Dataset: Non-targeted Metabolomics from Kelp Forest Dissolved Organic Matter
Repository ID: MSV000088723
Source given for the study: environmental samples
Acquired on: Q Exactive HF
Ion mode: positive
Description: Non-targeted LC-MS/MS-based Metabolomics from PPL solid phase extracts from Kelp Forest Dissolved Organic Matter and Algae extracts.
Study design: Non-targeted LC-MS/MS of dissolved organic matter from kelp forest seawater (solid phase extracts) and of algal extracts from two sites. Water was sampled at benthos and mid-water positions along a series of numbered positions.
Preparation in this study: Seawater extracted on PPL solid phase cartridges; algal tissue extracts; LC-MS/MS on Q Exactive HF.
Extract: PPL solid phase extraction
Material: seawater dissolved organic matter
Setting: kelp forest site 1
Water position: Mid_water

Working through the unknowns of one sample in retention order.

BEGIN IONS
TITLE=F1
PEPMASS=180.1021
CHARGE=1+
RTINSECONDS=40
82.0142 2
100.0249 7
107.0733 9 C7H9N+•
118.0352 4
120.0812 4 C8H10N+ (loss of C2H4O2)
121.0653 5 C8H9O+ (loss of C2H5NO)
148.0759 6 C9H10NO+ (loss of CH4O)
162.0916 2 C10H12NO+ (loss of H2O)
163.0610 2
180.1021 100 C10H14NO2+ (precursor)
END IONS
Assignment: C10H14NO2+; most likely C10H13NO2 as [M+H]+. No structure assigned. Estimated probability 0.71.

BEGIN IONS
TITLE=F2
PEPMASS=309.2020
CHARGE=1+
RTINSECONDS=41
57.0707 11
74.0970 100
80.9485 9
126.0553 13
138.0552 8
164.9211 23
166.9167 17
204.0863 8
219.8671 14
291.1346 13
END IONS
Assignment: No confident match or formula.

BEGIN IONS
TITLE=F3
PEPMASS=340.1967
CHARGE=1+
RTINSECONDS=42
57.0704 5 C4H9+
60.0448 3
74.0970 100 C4H12N+
93.1068 4
148.8664 3
158.1496 3
164.9213 16
194.1021 5 C7H16NO5+
220.8782 7
220.9016 7
END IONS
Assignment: Best ion formula, uncertain: C14H30NO8+. Another ion of the same compound would help confirm this. Estimated probability 0.69.

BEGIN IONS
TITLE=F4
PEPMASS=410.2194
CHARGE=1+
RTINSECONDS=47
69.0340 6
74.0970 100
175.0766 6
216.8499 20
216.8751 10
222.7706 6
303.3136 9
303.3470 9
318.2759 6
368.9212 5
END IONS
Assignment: Small ions: 74.0970 C4H12N+, 69.0340 C4H5O+.

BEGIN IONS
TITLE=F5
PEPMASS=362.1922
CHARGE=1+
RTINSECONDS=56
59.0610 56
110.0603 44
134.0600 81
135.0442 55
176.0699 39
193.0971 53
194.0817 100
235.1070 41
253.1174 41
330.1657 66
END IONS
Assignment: Neutral losses: CH4O to 330.1657. Small ions: 134.0600 C8H8NO+, 110.0603 C6H8NO+. Ranked ion formulas (unconfirmed): C15H28N3O7+ (score 0.28, explains 63%).

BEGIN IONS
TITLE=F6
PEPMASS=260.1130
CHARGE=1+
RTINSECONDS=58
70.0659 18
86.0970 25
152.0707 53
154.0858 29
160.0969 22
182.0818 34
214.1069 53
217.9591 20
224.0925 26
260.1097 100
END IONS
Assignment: Neutral losses: 2 H2O to 224.0925, CH2O2 to 214.1069. Small ions: 160.0969 C7H14NO3+, 152.0707 C8H10NO2+, 86.0970 C5H12N+.

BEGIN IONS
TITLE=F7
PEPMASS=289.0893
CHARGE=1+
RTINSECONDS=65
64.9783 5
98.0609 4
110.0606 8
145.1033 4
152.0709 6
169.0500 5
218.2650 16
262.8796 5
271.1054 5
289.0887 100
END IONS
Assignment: Composition C10H18NaO8+; not identified further. Another ion of the same compound would help confirm this.

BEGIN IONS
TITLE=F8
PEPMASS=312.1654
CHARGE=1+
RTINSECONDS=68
74.0971 100 C4H12N+
108.0812 14 C7H10N+
115.0387 16 C5H7O3+
127.0388 15 C6H7O3+
138.0909 14 C8H12NO+
219.9718 44
238.1804 16
245.0647 14
266.1743 50
303.3376 15
END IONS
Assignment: Best ion formula, uncertain: C12H26NO8+. Another ion of the same compound would help confirm this. Estimated probability 0.74.
